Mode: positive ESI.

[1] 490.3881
83.085: 22 C6H11+ | 100.112: 522 C6H14N+ | 318.113: 26 | 473.352: 63 | 490.389: 1000 C30H52NO4+ precursor
Annotation: Ion C30H52NO4+, likely [M+H]+ of C30H51NO4; structure open. Retention time: 15.6 min.

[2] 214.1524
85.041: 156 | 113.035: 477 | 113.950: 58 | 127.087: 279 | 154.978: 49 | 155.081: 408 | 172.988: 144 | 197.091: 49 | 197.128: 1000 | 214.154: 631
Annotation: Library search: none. No formula scored well. Retention time: 16.5 min.

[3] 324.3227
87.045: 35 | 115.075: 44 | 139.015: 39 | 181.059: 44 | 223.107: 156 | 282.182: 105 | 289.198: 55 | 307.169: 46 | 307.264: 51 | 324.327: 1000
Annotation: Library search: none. No formula scored well. Small ions: 87.045 C4H7O2+. Retention time: 16.4 min.

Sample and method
Organism or sample type: Homo sapiens
Sample metadata: material: plasma
Study: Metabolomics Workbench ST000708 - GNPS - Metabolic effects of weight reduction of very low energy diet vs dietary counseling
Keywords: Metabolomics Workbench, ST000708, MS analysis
